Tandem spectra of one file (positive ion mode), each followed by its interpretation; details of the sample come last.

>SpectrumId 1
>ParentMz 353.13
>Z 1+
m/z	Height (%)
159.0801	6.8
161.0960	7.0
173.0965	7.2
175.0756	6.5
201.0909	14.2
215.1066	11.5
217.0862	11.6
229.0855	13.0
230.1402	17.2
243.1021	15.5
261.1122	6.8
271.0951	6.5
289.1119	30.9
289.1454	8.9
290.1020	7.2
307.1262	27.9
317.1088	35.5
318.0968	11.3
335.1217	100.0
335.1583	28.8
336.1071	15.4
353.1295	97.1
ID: Reads as calcium adduct ion (CaC16H26N2O2Cl+). Eluted at 165 s.

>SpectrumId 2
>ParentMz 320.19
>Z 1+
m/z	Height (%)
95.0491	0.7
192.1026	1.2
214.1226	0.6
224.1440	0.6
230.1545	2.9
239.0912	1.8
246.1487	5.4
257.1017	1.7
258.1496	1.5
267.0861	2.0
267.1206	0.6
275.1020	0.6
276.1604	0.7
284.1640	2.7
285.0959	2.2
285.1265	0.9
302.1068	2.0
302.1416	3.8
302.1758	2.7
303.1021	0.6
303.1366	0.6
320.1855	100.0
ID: Fragments with one fitting formula: 95.0491 C6H7O+. Eluted at 166 s.

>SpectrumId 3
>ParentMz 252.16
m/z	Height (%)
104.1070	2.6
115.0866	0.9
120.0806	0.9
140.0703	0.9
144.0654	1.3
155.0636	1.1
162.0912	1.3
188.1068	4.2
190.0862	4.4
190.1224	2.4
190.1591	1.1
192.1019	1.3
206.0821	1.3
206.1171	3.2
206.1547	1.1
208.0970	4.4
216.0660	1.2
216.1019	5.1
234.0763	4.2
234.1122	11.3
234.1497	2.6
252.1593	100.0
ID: Fragments with one fitting formula: 144.0654 C6H10NO3+, 140.0703 C7H10NO2+, 120.0806 C8H10N+, 115.0866 C5H11N2O+, 104.1070 C5H14NO+. Often a marker: 104.1070 (choline); isomers are possible. Eluted at 166 s.

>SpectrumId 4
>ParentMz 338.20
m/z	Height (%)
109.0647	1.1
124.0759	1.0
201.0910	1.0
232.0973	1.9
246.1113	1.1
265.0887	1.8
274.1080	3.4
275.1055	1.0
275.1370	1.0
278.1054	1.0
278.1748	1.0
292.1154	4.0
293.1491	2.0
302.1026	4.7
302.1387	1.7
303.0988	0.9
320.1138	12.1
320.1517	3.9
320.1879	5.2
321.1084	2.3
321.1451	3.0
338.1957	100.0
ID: Likely metal adduct ion. Eluted at 167 s.

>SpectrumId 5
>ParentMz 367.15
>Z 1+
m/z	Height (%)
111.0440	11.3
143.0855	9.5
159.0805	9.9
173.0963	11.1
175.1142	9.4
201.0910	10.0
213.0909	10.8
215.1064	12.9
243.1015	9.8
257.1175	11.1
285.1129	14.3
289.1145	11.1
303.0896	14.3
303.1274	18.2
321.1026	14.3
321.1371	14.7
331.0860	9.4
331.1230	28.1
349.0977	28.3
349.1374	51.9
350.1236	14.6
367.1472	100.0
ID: Fragments with one fitting formula: 143.0855 C11H11+, 111.0440 C6H7O2+. Eluted at 167 s.

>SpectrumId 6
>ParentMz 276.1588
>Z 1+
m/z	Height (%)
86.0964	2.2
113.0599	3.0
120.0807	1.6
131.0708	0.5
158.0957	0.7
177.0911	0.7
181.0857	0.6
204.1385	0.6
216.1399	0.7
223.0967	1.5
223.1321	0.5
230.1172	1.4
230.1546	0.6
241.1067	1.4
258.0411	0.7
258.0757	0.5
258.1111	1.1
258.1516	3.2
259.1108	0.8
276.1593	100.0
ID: Fragments with one fitting formula: 131.0708 C6H11O3+, 120.0807 C8H10N+, 113.0599 C6H9O2+, 86.0964 C5H12N+. Often a marker: 120.0807 (phenylalanine immonium), 86.0964 (leucine or isoleucine immonium); isomers are possible. Eluted at 167 s.

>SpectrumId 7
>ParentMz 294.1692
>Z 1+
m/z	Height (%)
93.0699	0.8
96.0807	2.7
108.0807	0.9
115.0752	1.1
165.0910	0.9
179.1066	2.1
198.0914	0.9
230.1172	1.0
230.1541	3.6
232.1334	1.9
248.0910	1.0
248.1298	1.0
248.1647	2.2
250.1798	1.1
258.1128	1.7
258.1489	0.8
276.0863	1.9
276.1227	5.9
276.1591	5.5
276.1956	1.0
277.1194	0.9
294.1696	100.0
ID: Fragments with one fitting formula: 115.0752 C6H11O2+, 108.0807 C7H10N+, 96.0807 C6H10N+, 93.0699 C7H9+. Eluted at 167 s.

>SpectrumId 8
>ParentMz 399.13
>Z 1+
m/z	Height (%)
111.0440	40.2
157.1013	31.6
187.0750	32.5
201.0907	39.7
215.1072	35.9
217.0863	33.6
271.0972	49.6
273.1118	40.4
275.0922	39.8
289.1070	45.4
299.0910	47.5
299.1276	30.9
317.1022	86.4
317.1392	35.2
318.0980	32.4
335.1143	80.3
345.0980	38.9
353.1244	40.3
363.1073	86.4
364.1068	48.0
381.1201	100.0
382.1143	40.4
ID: Reads as calcium adduct ion (CaC15H28O8Na+). Eluted at 168 s.

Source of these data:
Source given for the study: environmental samples
Mass spectrometer: Q Exactive
Material: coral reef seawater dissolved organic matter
Extract: PPL solid phase extraction
Setting: coral reef
Study: Coral Reef DOM - HRAMP
